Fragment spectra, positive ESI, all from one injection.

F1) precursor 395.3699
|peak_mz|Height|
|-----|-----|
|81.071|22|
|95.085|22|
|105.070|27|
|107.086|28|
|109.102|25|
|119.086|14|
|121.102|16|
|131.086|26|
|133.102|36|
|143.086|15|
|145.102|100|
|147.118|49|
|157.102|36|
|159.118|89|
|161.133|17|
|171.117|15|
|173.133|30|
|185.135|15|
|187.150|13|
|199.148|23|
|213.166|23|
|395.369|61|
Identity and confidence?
Best ion formula, uncertain: C29H47+. Likely class: Steroids and steroid derivatives. (p = 0.88). It comes off at 7.3 min.
Peaks:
- 395.369 C29H47+ precursor
- 213.166 C16H21+
- 199.148 C15H19+
- 187.150 C14H19+
- 173.133 C13H17+
- 171.117 C13H15+
- 161.133 C12H17+
- 159.118 C12H15+
- 157.102 C12H13+
- 147.118 C11H15+
- 145.102 C11H13+
- 143.086 C11H11+
- 133.102 C10H13+
- 131.086 C10H11+
- 121.102 C9H13+
- 119.086 C9H11+
- 109.102 C8H13+
- 107.086 C8H11+
- 105.070 C8H9+
- 95.085 C7H11+
- 81.071 C6H9+
Possible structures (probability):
- Ikshusterol, CCC(CCC(C)C1CCC2C3C(O)C=C4CC(O)CCC4(C)C3CCC12C)C(C)C as [M+H-2H2O]+: 19%
- Stigmast-4-ene-3,6-diol, CCC(CCC(C)C1CCC2C3CC(O)C4=CC(O)CCC4(C)C3CCC12C)C(C)C as [M+H-2H2O]+: 4%
- CCC(CCC(C)C1CCC2C3C=CC4=CC=CCC4(C)C3CCC12C)C(C)C as [M+H]+: 4%
- something else: 73%

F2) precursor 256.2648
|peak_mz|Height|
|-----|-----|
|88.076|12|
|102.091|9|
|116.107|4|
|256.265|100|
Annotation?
Tentatively Palmitamide, CCCCCCCCCCCCCCCC(N)=O or a related isomer (C16H33NO, [M+H]+). Likely class: Fatty Acyls. (p = 0.67). It comes off at 7.4 min.
Peaks:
- 256.265 C16H34NO+ precursor
- 116.107 C6H14NO+
- 102.091 C5H12NO+
- 88.076 C4H10NO+
Possible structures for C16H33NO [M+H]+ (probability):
- Palmitamide, CCCCCCCCCCCCCCCC(N)=O: 49%
- N-methylpentadecanamide, CCCCCCCCCCCCCCC(=O)NC: 5%
- something else: 46%

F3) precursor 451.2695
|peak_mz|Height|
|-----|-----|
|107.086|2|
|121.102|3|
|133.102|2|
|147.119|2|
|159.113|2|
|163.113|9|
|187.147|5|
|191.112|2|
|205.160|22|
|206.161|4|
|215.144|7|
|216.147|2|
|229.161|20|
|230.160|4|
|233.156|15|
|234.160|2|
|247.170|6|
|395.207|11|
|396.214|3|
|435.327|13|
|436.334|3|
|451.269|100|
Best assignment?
[M+H]+ of C25H38O7; best candidate, uncertain: Laserpitin, CC=C(C)C(=O)OC1CC(C)(O)C(=O)C(OC(=O)C(C)=CC)C2(C)CCC(O)(C(C)C)C12. This scan alone may not settle the call. (p = 0.54). It comes off at 7.4 min.
Peaks:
- 451.269 C25H39O7+ precursor
- 395.207 C21H31O7+ (loss of C4H8)
- 247.170 C16H23O2+
- 233.156 C15H21O2+
- 229.161 C16H21O+
- 215.144 C15H19O+
- 205.160 C14H21O+
- 187.147 C14H19+
- 163.113 C11H15O+
- 133.102 C10H13+
- 121.102 C9H13+
- 107.086 C8H11+
Possible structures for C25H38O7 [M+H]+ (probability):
- Laserpitin, CC=C(C)C(=O)OC1CC(C)(O)C(=O)C(OC(=O)C(C)=CC)C2(C)CCC(O)(C(C)C)C12: 54%
- something else: 46%

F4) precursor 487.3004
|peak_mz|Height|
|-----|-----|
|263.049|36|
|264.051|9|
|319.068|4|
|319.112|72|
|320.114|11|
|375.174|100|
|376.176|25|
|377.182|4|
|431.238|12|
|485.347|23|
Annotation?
[M+H]+ of C29H43O4P; best candidate, uncertain: CC(C)(C)c1cc2c(c(C(C)(C)C)c1)OP(=O)(O)Oc1c(cc(C(C)(C)C)cc1C(C)(C)C)C2. (p = 0.57). It comes off at 7.5 min.
Peaks:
- 431.238 C25H36O4P+ (loss of C4H8)
- 375.174 C21H28O4P+
- 319.112 C17H20O4P+
Possible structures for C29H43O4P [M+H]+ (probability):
- CC(C)(C)c1cc2c(c(C(C)(C)C)c1)OP(=O)(O)Oc1c(cc(C(C)(C)C)cc1C(C)(C)C)C2: 57%
- something else: 43%

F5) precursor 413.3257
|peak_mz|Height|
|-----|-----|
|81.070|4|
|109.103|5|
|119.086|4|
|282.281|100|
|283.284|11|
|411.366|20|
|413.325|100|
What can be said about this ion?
Tentative formulas, best first: C25H41N4O+ (score 0.10, explains 84%). Low-mass fragments fit 109.103 C8H13+. It comes off at 7.6 min.

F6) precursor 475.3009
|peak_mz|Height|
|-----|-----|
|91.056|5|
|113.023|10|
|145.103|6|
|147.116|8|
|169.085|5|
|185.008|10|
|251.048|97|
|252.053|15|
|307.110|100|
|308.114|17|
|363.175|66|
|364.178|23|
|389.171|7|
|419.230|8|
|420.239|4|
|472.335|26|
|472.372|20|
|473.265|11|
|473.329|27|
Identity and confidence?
[M+H]+ of C28H43O4P; best candidate, uncertain: bis(2,4-ditert-butylphenyl) hydrogen phosphate, CC(C)(C)c1ccc(OP(=O)(O)Oc2ccc(C(C)(C)C)cc2C(C)(C)C)c(C(C)(C)C)c1. Likely class: Organic phosphoric acids and derivatives. (p = 0.67). It comes off at 7.7 min.
Peaks:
- 363.175 C20H28O4P+
- 307.110 C16H20O4P+
- 147.116 C11H15+
- 145.103 C11H13+
- 91.056 C7H7+
Possible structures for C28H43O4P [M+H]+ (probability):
- bis(2,4-ditert-butylphenyl) hydrogen phosphate, CC(C)(C)c1ccc(OP(=O)(O)Oc2ccc(C(C)(C)C)cc2C(C)(C)C)c(C(C)(C)C)c1: 67%
- something else: 33%

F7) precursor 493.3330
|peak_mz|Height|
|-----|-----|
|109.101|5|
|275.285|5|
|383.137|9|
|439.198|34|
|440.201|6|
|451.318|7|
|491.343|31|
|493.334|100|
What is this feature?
Best ion formula, uncertain: C30H46NaO4+. Another ion of the same compound would help confirm this. It comes off at 7.7 min.

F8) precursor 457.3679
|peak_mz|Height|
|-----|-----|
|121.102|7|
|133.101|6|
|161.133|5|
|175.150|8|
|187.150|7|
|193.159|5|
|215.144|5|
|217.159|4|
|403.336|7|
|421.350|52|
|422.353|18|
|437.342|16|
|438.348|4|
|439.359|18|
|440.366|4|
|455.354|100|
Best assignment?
Best ion formula, uncertain: C30H49O3+. This scan alone may not settle the call. It comes off at 7.7 min.

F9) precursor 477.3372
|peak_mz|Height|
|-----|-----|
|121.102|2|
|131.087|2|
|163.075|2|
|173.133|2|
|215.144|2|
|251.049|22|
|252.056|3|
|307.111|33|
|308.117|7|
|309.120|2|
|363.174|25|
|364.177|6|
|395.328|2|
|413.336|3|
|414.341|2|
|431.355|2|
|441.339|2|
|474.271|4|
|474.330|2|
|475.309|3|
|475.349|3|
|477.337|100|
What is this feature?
Best ion formula, uncertain: C30H46NaO3+. Another ion of the same compound would help confirm this. It comes off at 7.7 min.

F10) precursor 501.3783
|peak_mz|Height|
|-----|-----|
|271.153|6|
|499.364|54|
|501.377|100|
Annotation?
Best ion formula, uncertain: C28H53O7+. It comes off at 7.7 min.

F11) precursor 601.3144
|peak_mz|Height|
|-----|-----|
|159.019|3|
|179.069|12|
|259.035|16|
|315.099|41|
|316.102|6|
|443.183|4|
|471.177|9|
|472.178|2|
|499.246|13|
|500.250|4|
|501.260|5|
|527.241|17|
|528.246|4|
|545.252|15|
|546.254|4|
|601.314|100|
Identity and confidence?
C28H51NaO10P+; most likely C28H51O10P as [M+Na]+. No structure assigned. This scan alone may not settle the call. (p = 0.77). It comes off at 7.8 min.
Peaks:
- 601.314 C28H51NaO10P+ precursor
- 545.252 C24H43NaO10P+ (loss of C4H8)
- 527.241 C24H41NaO9P+ (loss of C4H10O)
- 471.177 C20H33NaO9P+
- 443.183 C19H33NaO8P+

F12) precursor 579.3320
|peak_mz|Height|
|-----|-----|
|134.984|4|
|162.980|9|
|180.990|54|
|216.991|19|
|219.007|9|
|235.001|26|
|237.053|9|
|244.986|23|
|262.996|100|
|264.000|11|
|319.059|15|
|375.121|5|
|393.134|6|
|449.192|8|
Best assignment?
Best ion formula, uncertain: C28H52O10P+. This scan alone may not settle the call. (p = 0.69). It comes off at 7.8 min.
Peaks:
- 449.192 C20H34O9P+
- 393.134 C16H26O9P+
- 244.986 C8H6O7P+
- 216.991 C7H6O6P+
- 180.990 C4H6O6P+
- 162.980 C4H4O5P+
- 134.984 C3H4O4P+
Possible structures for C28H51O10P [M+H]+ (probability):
- CCCCOC(=O)CC(C(=O)OCCCC)P(=O)(OCCCC)C(CC(=O)OCCCC)C(=O)OCCCC (in silico): 11%
- something else: 89%

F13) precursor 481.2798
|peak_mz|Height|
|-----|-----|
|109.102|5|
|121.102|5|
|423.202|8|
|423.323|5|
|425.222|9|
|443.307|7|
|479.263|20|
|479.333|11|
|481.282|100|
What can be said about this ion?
Best ion formula, uncertain: C24H42NaO8+. Another ion of the same compound would help confirm this. It comes off at 7.9 min.

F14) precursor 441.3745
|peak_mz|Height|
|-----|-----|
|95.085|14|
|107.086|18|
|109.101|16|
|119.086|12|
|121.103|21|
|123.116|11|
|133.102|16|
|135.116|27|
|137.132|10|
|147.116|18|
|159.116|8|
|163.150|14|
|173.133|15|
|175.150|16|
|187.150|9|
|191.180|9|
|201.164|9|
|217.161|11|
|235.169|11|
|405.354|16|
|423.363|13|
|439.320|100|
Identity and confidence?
C30H49O2+; most likely C30H48O2 as [M+H]+. No structure assigned. This scan alone may not settle the call. (p = 0.88). It comes off at 8.0 min.
Peaks:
- 423.363 C30H47O+ (loss of H2O)
- 405.354 C30H45+ (loss of 2 H2O)
- 235.169 C15H23O2+
- 217.161 C15H21O+
- 201.164 C15H21+
- 191.180 C14H23+
- 187.150 C14H19+
- 175.150 C13H19+
- 173.133 C13H17+
- 163.150 C12H19+
- 159.116 C12H15+
- 147.116 C11H15+
- 137.132 C10H17+
- 135.116 C10H15+
- 133.102 C10H13+
- 123.116 C9H15+
- 121.103 C9H13+
- 119.086 C9H11+
- 109.101 C8H13+
- 107.086 C8H11+
- 95.085 C7H11+

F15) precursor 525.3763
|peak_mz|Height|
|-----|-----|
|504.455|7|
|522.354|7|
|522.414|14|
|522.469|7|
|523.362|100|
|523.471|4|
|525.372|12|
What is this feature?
Ion formula C28H54NaO7+; adduct and structure open. This scan alone may not settle the call. It comes off at 8.2 min.

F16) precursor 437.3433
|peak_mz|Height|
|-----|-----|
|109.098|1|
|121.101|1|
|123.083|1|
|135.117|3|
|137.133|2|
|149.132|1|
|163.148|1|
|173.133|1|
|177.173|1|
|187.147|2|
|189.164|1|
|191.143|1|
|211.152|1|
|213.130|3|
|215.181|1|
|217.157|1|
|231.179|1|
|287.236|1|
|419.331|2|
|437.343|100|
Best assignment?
Best ion formula, uncertain: C30H45O2+. (p = 0.73). It comes off at 8.5 min.
Peaks:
- 437.343 C30H45O2+ precursor
- 419.331 C30H43O+ (loss of H2O)
- 287.236 C20H31O+
- 217.157 C15H21O+
- 215.181 C16H23+
- 191.143 C13H19O+
- 189.164 C14H21+
- 187.147 C14H19+
- 173.133 C13H17+
- 163.148 C12H19+
- 149.132 C11H17+
- 137.133 C10H17+
- 135.117 C10H15+
- 121.101 C9H13+

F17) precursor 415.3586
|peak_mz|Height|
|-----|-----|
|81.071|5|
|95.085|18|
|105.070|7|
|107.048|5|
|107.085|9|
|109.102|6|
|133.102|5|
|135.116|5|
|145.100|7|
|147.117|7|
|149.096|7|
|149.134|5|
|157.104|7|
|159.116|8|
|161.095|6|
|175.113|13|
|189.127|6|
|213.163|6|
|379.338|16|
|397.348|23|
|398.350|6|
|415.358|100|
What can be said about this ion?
C28H47O2+; most likely C28H46O2 as [M+H]+. No structure assigned. This scan alone may not settle the call. (p = 0.86). It comes off at 8.8 min.
Peaks:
- 415.358 C28H47O2+ precursor
- 397.348 C28H45O+ (loss of H2O)
- 379.338 C28H43+ (loss of 2 H2O)
- 213.163 C16H21+
- 189.127 C13H17O+
- 175.113 C12H15O+
- 161.095 C11H13O+
- 159.116 C12H15+
- 149.134 C11H17+
- 149.096 C10H13O+
- 147.117 C11H15+
- 145.100 C11H13+
- 135.116 C10H15+
- 133.102 C10H13+
- 109.102 C8H13+
- 107.085 C8H11+
- 107.048 C7H7O+
- 105.070 C8H9+
- 95.085 C7H11+
- 81.071 C6H9+
Possible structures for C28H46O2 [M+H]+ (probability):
- CC(C)C(C)CCC(C)C1CCC2C3C(C=O)=C4CC(O)CCC4(C)C3CCC12C: 11%
- 7-Ketocampesterol, CC(C)C(C)CCC(C)C1CCC2C3C(=O)C=C4CC(O)CCC4(C)C3CCC12C: 6%
- CC(CCCC(C)(C)C)C1CCC2C3C(=O)C=C4CC(O)CCC4(C)C3CCC12C: 4%
- CCC(CCCC1CCC2C3C(=O)C=C4CC(O)CCC4(C)C3CCC12C)C(C)C: 4%
- something else: 75%

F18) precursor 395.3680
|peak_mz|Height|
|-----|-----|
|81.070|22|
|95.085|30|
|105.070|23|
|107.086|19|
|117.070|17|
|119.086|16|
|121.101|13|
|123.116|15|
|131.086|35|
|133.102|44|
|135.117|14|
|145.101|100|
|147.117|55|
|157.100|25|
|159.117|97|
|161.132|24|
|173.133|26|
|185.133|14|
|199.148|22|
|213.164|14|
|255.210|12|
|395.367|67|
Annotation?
Best ion formula, uncertain: C29H47+. Likely class: Steroids and steroid derivatives. (p = 0.88). It comes off at 8.9 min.
Peaks:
- 395.367 C29H47+ precursor
- 255.210 C19H27+
- 213.164 C16H21+
- 199.148 C15H19+
- 185.133 C14H17+
- 173.133 C13H17+
- 161.132 C12H17+
- 159.117 C12H15+
- 157.100 C12H13+
- 147.117 C11H15+
- 145.101 C11H13+
- 135.117 C10H15+
- 133.102 C10H13+
- 131.086 C10H11+
- 123.116 C9H15+
- 121.101 C9H13+
- 119.086 C9H11+
- 117.070 C9H9+
- 107.086 C8H11+
- 105.070 C8H9+
- 95.085 C7H11+
- 81.070 C6H9+
Possible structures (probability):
- Ikshusterol, CCC(CCC(C)C1CCC2C3C(O)C=C4CC(O)CCC4(C)C3CCC12C)C(C)C as [M+H-2H2O]+: 19%
- Stigmast-4-ene-3,6-diol, CCC(CCC(C)C1CCC2C3CC(O)C4=CC(O)CCC4(C)C3CCC12C)C(C)C as [M+H-2H2O]+: 4%
- CCC(CCC(C)C1CCC2C3C=CC4=CC=CCC4(C)C3CCC12C)C(C)C as [M+H]+: 4%
- something else: 73%

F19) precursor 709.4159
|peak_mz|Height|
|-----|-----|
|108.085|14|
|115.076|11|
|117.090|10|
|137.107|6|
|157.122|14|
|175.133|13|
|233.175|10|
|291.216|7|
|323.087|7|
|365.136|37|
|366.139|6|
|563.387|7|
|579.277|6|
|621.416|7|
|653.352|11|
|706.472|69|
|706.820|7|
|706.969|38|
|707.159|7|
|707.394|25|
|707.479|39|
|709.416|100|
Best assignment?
Losses from the precursor: C4H8 to 653.352. It comes off at 9.0 min.

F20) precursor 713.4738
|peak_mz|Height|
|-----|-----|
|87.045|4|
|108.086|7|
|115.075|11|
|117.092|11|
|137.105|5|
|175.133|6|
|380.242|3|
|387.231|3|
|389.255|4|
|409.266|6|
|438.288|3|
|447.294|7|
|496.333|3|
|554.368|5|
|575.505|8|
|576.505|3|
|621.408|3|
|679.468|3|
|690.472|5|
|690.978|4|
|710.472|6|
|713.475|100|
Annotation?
Low-mass fragments fit 87.045 C4H7O2+. It comes off at 9.0 min.

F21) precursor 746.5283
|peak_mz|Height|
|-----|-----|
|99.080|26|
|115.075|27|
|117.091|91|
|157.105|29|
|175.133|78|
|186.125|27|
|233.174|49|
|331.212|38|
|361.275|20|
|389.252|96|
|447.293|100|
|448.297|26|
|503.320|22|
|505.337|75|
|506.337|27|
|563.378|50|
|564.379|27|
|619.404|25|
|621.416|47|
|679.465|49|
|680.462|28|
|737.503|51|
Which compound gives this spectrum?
Tentative formulas, best first: C40H77NO9P+ (score 0.10, explains 91%). It comes off at 9.1 min.

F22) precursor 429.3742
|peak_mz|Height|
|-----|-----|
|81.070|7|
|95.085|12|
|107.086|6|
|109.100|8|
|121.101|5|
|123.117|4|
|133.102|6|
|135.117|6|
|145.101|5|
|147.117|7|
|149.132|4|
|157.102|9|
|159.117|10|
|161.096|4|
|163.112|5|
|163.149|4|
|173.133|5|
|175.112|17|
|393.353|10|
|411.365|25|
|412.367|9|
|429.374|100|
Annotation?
Tentatively CCC(CCC(C)C1CCC2C3C(=O)C=C4CC(O)CCC4(C)C3CCC12C)C(C)C or a related isomer (C29H48O2, [M+H]+). Likely class: Steroids and steroid derivatives. (p = 0.51). It comes off at 9.1 min.
Peaks:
- 429.374 C29H49O2+ precursor
- 411.365 C29H47O+ (loss of H2O)
- 393.353 C29H45+ (loss of 2 H2O)
- 175.112 C12H15O+
- 173.133 C13H17+
- 163.149 C12H19+
- 163.112 C11H15O+
- 161.096 C11H13O+
- 159.117 C12H15+
- 157.102 C12H13+
- 149.132 C11H17+
- 147.117 C11H15+
- 145.101 C11H13+
- 135.117 C10H15+
- 133.102 C10H13+
- 123.117 C9H15+
- 121.101 C9H13+
- 109.100 C8H13+
- 107.086 C8H11+
- 95.085 C7H11+
- 81.070 C6H9+
Possible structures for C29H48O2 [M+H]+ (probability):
- CCC(CCC(C)C1CCC2C3C(=O)C=C4CC(O)CCC4(C)C3CCC12C)C(C)C: 24%
- 6alpha-hydroxystigmast-4-en-3-one, CCC(CCC(C)C1CCC2C3CC(O)C4=CC(=O)CCC4(C)C3CCC12C)C(C)C: 10%
- CCC(CCC(C)C1CCC2C3C(C=O)=C4CC(O)CCC4(C)C3CCC12C)C(C)C: 5%
- something else: 61%

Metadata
Source: Homo sapiens
Acquired on: maXis
Preparation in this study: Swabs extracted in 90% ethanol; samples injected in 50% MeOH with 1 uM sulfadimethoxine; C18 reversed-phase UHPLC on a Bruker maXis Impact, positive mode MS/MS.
Clinical group: pregnant
Method: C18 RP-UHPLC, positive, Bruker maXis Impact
Material: rectal swab
Treatment: after probiotic supplement
Study: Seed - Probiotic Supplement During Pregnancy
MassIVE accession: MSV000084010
